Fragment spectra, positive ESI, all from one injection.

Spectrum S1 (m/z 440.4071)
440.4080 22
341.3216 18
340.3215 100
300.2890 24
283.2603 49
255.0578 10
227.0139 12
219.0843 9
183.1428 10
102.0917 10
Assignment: C27H54NO3+; most likely C27H53NO3 as [M+H]+. No structure assigned. Retention time: 352 s.
Possible structures for C27H53NO3 [M+H]+ (probability): 20% CCCCCCCCCCCCCCCC(=O)OCCN1C(C)(C)CC(O)CC1(C)C (in silico); 80% something else

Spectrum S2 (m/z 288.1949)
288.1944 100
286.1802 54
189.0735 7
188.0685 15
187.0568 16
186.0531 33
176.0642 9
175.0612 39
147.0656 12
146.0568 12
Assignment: The ion is C18H26NO2+. Retention time: 347 s.

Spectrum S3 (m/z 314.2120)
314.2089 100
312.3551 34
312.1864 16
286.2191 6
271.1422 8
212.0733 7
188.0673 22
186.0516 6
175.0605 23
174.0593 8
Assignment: Tentative composition C20H28NO2+. Retention time: 356 s.

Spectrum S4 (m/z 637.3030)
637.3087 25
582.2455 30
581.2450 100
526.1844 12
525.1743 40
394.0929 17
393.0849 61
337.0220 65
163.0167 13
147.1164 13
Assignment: Fragment formulas: 581.2450 C29H43O8P2+, 393.0849 C15H23O8P2+. Tentative composition C33H51O8P2+. Retention time: 376 s.
Possible structures for C33H50O8P2 [M+H]+ (probability): 47% CC(C)(C)c1ccc(OP2(=O)OCC3(CO2)COP(=O)(Oc2ccc(C(C)(C)C)cc2C(C)(C)C)OC3)c(C(C)(C)C)c1; 53% something else

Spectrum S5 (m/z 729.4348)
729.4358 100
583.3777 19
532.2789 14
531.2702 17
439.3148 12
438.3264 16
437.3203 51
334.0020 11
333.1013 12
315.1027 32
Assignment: Precursor loses C6H10O4 to 583.3777. C36H66NaO13+; most likely C36H66O13 as [M+Na]+. No structure assigned. Likely class: Fatty Acyls. This scan alone may not settle the call. Retention time: 355 s.
Possible structures for C36H66O13 [M+Na]+ (probability): 16% CCCCCCCCCCCC(CC(=O)OC(CCCCCCC)CC(=O)O)OC1OC(C)C(O)C(O)C1OC1OC(C)C(O)C(O)C1O (in silico); 84% something else

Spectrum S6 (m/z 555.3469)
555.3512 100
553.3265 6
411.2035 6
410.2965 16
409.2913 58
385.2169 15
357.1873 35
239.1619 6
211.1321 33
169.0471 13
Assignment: Tentatively CCCCCCCCCC(CC(=O)O)OC(=O)CC(CCCCCCC)OC1OC(C)C(O)C(O)C1O or a related isomer (C28H52O9, [M+Na]+). Likely class: Fatty Acyls. Retention time: 342 s.
Possible structures for C28H52O9 [M+Na]+ (probability): 40% CCCCCCCCCC(CC(=O)O)OC(=O)CC(CCCCCCC)OC1OC(C)C(O)C(O)C1O; 15% CCCCCCCCCC(CC(=O)OC(CCCCCCC)CC(=O)O)OC1OC(C)C(O)C(O)C1O; 45% something else

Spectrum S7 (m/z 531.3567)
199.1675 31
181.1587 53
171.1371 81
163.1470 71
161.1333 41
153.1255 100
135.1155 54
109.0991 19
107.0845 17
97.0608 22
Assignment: Tentatively CCCCC=CCCCC(CC(=O)OC(CCCCCCC)CC(=O)O)OC1OC(C)C(O)C(O)C1O or a related isomer (C28H50O9, [M+H]+). Likely class: Fatty Acyls. This scan alone may not settle the call. Retention time: 339 s.
Possible structures for C28H50O9 [M+H]+ (probability): 33% CCCCC=CCCCC(CC(=O)OC(CCCCCCC)CC(=O)O)OC1OC(C)C(O)C(O)C1O; 3% CCCCCCCC=CC(CC(=O)O)OC(=O)CC(CCCCCCC)OC1OC(C)C(O)C(O)C1O (in silico); 64% something else

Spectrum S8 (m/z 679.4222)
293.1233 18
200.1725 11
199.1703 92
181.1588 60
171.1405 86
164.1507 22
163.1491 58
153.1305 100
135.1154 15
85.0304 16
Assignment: Fragments: 199.1703 C12H23O2+, 181.1588 C12H21O+, 163.1491 C12H19+. The ion is C34H63O13+. Likely class: Fatty Acyls. Retention time: 322 s.

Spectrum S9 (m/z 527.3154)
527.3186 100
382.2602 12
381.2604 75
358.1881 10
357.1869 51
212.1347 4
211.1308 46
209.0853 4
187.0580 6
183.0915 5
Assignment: Likely Rha-C10-C10, CCCCCCCC(CC(=O)O)OC(=O)CC(CCCCCCC)OC1OC(C)C(O)C(O)C1O or a close isomer (C26H48O9, [M+Na]+). Likely class: Fatty Acyls. Retention time: 320 s.
Possible structures for C26H48O9 [M+Na]+ (probability): 79% Rha-C10-C10, CCCCCCCC(CC(=O)O)OC(=O)CC(CCCCCCC)OC1OC(C)C(O)C(O)C1O; 21% something else

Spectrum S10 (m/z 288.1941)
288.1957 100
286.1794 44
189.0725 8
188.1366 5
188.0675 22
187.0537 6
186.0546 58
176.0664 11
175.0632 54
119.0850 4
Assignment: Tentative composition C18H26NO2+. This scan alone may not settle the call. Retention time: 367 s.

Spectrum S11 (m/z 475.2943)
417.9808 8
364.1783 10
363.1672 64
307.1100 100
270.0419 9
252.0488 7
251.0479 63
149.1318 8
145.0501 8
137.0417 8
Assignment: Fragments: 363.1672 C20H28O4P+, 307.1100 C16H20O4P+, 149.1318 C11H17+. [M+H]+ of C28H43O4P; best candidate, uncertain: bis(2,4-ditert-butylphenyl) hydrogen phosphate, CC(C)(C)c1ccc(OP(=O)(O)Oc2ccc(C(C)(C)C)cc2C(C)(C)C)c(C(C)(C)C)c1. Likely class: Organic phosphoric acids and derivatives. Retention time: 353 s.
Possible structures for C28H43O4P [M+H]+ (probability): 69% bis(2,4-ditert-butylphenyl) hydrogen phosphate, CC(C)(C)c1ccc(OP(=O)(O)Oc2ccc(C(C)(C)C)cc2C(C)(C)C)c(C(C)(C)C)c1; 31% something else

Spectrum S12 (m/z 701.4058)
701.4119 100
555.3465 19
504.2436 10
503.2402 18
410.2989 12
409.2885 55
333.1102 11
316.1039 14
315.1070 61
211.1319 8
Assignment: Precursor loses C6H10O4 to 555.3465. Tentatively CCCCCCCCCC(CC(=O)O)OC(=O)CC(CCCCCCC)OC1OC(C)C(O)C(O)C1OC1OC(C)C(O)C(O)C1O or a related isomer (C34H62O13, [M+Na]+). Likely class: Fatty Acyls. Retention time: 326 s.
Possible structures for C34H62O13 [M+Na]+ (probability): 38% CCCCCCCCCC(CC(=O)O)OC(=O)CC(CCCCCCC)OC1OC(C)C(O)C(O)C1OC1OC(C)C(O)C(O)C1O; 62% something else

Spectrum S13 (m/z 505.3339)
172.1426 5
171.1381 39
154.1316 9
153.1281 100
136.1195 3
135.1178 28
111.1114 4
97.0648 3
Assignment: Main product ions: 171.1381 C10H19O2+, 153.1281 C10H17O+. Likely Rha-C10-C10, CCCCCCCC(CC(=O)O)OC(=O)CC(CCCCCCC)OC1OC(C)C(O)C(O)C1O or a close isomer (C26H48O9, [M+H]+). Likely class: Fatty Acyls. Retention time: 318 s.
Possible structures for C26H48O9 [M+H]+ (probability): 79% Rha-C10-C10, CCCCCCCC(CC(=O)O)OC(=O)CC(CCCCCCC)OC1OC(C)C(O)C(O)C1O; 21% something else

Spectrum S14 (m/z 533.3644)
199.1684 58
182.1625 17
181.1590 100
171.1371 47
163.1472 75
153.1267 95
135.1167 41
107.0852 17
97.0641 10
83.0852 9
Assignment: Main product ions: 199.1684 C12H23O2+, 181.1590 C12H21O+, 163.1472 C12H19+, 153.1267 C10H17O+. Tentatively CCCCCCCCCC(CC(=O)OC(CCCCCCC)CC(=O)O)OC1OC(C)C(O)C(O)C1O or a related isomer (C28H52O9, [M+H]+). Likely class: Fatty Acyls. Retention time: 351 s.
Possible structures for C28H52O9 [M+H]+ (probability): 26% CCCCCCCCCC(CC(=O)OC(CCCCCCC)CC(=O)O)OC1OC(C)C(O)C(O)C1O; 18% CCCCCCCCCC(CC(=O)O)OC(=O)CC(CCCCCCC)OC1OC(C)C(O)C(O)C1O; 56% something else

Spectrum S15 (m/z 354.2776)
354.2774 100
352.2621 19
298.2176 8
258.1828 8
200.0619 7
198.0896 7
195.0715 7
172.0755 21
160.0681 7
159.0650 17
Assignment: Tentative composition C24H36NO+. This scan alone may not settle the call. Retention time: 349 s.

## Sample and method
Organism: Pseudomonas aeruginosa
MS platform: microTOF LC
Preparation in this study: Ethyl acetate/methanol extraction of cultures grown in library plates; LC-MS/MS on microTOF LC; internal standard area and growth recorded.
Extract: ethyl acetate/methanol
Strain: PA14
Genotype: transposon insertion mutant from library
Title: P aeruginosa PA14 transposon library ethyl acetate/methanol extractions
Keywords: proteomics
